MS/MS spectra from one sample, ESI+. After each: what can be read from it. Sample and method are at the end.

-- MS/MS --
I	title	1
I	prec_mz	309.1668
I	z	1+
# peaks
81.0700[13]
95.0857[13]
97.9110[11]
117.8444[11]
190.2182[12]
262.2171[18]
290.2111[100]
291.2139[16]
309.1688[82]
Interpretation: Fragments with one fitting formula: 95.0857 C7H11+, 81.0700 C6H9+. Eluted at 262 s.

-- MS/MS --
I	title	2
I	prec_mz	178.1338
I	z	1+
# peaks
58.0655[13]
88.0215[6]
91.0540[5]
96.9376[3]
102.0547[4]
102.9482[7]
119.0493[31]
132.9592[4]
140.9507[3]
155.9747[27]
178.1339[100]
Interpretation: Tentative composition C10H16N3+. The call may need more than this one scan. Eluted at 283 s.

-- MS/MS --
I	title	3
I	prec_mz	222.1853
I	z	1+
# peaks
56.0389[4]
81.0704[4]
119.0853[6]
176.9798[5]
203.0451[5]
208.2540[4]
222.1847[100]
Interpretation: Composition C14H24NO+; not identified further. Eluted at 240 s.

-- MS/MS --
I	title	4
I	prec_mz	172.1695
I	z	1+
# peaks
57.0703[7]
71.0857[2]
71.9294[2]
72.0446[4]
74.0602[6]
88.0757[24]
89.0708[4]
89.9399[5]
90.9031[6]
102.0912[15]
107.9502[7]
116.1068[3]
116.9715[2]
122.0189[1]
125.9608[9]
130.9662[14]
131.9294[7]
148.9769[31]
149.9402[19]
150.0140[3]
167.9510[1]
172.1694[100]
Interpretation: Likely formula C10H21NO ([M+H]+, ion C10H22NO+). Eluted at 305 s.

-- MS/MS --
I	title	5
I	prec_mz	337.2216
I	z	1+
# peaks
59.0495[100] C3H7O+
87.0441[26] C4H7O2+
105.0697[9] C8H9+
117.0906[9] C6H13O2+
Interpretation: Likely formula C16H32O7 ([M+H]+, ion C16H33O7+). (p = 0.71). Eluted at 244 s.
Ranked candidates for C16H32O7 [M+H]+: CC(O)COC(C)COC(C)COC(C)COC(C)COC=O (in silico): 0.14; none of these: 0.86

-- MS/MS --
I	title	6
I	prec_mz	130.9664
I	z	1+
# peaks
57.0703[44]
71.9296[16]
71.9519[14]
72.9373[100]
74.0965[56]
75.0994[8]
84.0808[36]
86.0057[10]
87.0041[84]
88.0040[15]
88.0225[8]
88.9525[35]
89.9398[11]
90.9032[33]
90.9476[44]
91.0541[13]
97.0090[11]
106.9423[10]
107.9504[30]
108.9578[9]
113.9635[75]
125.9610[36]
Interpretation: Likely inorganic or metal-containing ion. (p = 0.80). Eluted at 264 s.

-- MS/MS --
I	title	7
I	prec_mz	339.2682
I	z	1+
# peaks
81.0698[7] C6H9+
95.0851[6] C7H11+
107.0855[12] C8H11+
109.1012[6] C8H13+
121.1010[4] C9H13+
125.0957[4] C8H13O+
133.1011[6] C10H13+
145.1013[6] C11H13+
147.1170[7] C11H15+
185.1320[4] C14H17+
199.1478[7] C15H19+
201.1643[4] C15H21+
211.1472[6] C16H19+
213.1631[13] C16H21+
225.1628[4] C17H21+
227.1786[4] C17H23+
229.1566[6]
241.1931[5]
265.1949[4] C20H25+
272.0759[4]
321.2570[42] C24H33+
339.2678[100] C24H35O+ (precursor)
Interpretation: Tentative composition C24H35O+. (p = 0.89). Eluted at 302 s.

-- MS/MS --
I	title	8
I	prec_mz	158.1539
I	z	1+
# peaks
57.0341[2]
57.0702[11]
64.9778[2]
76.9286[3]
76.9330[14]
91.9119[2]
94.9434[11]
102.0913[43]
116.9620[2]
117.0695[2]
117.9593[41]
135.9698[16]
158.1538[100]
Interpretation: Likely formula C9H19NO ([M+H]+, ion C9H20NO+). Eluted at 367 s.

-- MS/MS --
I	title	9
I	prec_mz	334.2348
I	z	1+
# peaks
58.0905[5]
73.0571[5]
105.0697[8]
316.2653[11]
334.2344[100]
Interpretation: Tentative composition C18H33NNaO3+. Another ion of the same compound would help confirm this. Eluted at 302 s.

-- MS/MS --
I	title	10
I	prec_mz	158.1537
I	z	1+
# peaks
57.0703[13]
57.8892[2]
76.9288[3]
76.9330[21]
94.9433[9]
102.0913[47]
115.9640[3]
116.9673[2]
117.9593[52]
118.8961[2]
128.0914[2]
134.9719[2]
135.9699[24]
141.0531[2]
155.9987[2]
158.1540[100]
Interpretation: Likely formula C9H19NO ([M+H]+, ion C9H20NO+). Eluted at 336 s.

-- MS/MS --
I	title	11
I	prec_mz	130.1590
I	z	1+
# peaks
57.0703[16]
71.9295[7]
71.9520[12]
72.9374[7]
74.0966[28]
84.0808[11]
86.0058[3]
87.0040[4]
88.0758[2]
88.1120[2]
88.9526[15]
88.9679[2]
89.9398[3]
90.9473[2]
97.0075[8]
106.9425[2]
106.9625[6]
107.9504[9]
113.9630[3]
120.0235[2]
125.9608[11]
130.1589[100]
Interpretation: Composition C8H20N+; not identified further. Eluted at 211 s.

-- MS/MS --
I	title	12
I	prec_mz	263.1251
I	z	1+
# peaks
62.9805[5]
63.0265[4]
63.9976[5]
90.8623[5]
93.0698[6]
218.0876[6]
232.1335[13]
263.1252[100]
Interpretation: Tentative composition C13H20NaO4+. Another ion of the same compound would help confirm this. Eluted at 290 s.

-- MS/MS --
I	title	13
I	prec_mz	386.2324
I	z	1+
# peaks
117.0697[28] C9H9+
131.0853[27] C10H11+
152.9703[6]
173.1324[48] C13H17+
250.2975[7]
323.1997[100] C22H27O2+
376.2977[6]
Interpretation: [M+NH4]+ of C23H28O4; best candidate, uncertain: CC(C(=O)O)c1ccc(CCCCCc2ccc(C(C)C(=O)O)cc2)cc1. (p = 0.52). Eluted at 354 s.
Ranked candidates for C23H28O4 [M+NH4]+: CC(C(=O)O)c1ccc(CCCCCc2ccc(C(C)C(=O)O)cc2)cc1: 0.52; 2-[4-[7-[4-(carboxymethyl)phenyl]heptyl]phenyl]acetic acid, O=C(O)Cc1ccc(CCCCCCCc2ccc(CC(=O)O)cc2)cc1: 0.09; CC(C(=O)O)c1ccc(CC(C)(C)Cc2ccc(C(C)C(=O)O)cc2)cc1: 0.05; none of these: 0.34

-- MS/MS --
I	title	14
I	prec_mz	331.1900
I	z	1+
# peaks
100.1293[6]
113.0595[100] C6H9O2+
157.0884[6]
267.1742[7] C19H23O+
285.1835[13]
302.2995[6]
309.2452[6]
331.1879[22] C20H27O4+ (precursor)
Interpretation: Likely formula C20H26O4 ([M+H]+, ion C20H27O4+). (p = 0.73). Eluted at 292 s.

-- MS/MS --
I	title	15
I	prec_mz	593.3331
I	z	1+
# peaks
115.9910[6]
158.1142[5]
197.9994[5]
199.9051[5]
234.8920[5]
285.1597[9] C17H21N2O2+
343.1657[59] C19H23N2O4+
344.1723[100] C19H24N2O4+•
345.1725[11]
468.2482[7] C26H34N3O5+
532.0097[6]
593.3361[8] C33H45N4O6+ (precursor)
Interpretation: Likely formula C33H44N4O6 ([M+H]+, ion C33H45N4O6+). (p = 0.72). Eluted at 230 s.
Ranked candidates for C33H44N4O6 [M+H]+: CCC1=C(C)C(Cc2[nH]c(C=C3N=C(CC4NC(=O)C(C)C4CC)C(C)=C3CCC(=O)O)c(CCC(=O)O)c2C)NC1=O (in silico): 0.16; none of these: 0.84

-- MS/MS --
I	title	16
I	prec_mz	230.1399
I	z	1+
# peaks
82.0654[8] C5H8N+
84.9595[8]
148.0860[11] C8H10N3+
230.1395[100] C12H16N5+ (precursor)
Interpretation: Likely formula C12H15N5 ([M+H]+, ion C12H16N5+). A better scan would help confirm this. (p = 0.87). Eluted at 295 s.
Ranked candidates for C12H15N5 [M+H]+: Cc1cc(Nc2nc(C)cc(C)n2)nc(C)n1 (in silico): 0.05; Cc1cc(C)nc(Nc2nc(C)cc(C)n2)n1: 0.05; Cc1cc(Nc2cc(C)nc(C)n2)nc(C)n1: 0.04; none of these: 0.86

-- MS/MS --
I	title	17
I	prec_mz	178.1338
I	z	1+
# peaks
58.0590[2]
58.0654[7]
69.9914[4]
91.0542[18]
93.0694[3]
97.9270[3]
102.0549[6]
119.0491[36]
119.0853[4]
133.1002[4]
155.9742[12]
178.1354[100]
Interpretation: Fragments with one fitting formula: 119.0853 C9H11+, 93.0694 C7H9+, 91.0542 C7H7+, 58.0654 C3H8N+. Commonly read as 91.0542 (benzyl or tropylium), though other structures fit. Eluted at 250 s.

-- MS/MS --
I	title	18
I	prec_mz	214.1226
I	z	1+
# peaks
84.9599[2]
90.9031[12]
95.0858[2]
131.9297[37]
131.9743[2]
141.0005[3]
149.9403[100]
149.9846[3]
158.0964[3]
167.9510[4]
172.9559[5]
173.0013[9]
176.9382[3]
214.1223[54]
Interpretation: Tentative composition C14H16NO+. Another ion of the same compound would help confirm this. Some main peaks are unassigned, so the spectrum may be mixed. Eluted at 314 s.

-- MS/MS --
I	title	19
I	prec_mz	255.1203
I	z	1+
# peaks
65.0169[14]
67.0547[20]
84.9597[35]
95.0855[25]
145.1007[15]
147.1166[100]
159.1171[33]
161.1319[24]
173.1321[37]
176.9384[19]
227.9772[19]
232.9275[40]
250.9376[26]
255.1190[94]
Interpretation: Likely inorganic or metal-containing ion. A better scan would help confirm this. (p = 0.78). Eluted at 236 s.

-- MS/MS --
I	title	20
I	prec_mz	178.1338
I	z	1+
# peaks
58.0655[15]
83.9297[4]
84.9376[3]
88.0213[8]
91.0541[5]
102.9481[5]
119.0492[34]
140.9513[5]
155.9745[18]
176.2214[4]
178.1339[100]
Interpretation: Tentative composition C10H16N3+. The call may need more than this one scan. Eluted at 345 s.

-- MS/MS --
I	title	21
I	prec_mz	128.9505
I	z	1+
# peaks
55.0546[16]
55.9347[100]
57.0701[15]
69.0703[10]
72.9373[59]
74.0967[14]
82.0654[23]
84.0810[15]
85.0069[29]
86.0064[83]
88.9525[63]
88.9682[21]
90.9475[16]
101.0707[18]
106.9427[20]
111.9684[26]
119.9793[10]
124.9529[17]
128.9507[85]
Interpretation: Likely inorganic or metal-containing ion. (p = 0.80). Eluted at 337 s.

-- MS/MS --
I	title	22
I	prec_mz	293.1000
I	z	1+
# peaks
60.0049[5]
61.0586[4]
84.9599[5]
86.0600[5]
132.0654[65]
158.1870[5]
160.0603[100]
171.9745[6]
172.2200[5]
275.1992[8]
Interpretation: Fragments with one fitting formula: 160.0603 C6H10NO4+, 132.0654 C5H10NO3+. Eluted at 321 s.

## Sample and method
Organism or sample type: Homo sapiens
Mass spectrometer: Q Exactive
Sample: clinical group: sleep deprivation; time: Visit2; method: C18 positive mode Q Exactive; sampling clock time: 11:15; material: blood plasma; extract: methanol-water (4:1)
Dataset: ONR Primary - Human-Plasma
MassIVE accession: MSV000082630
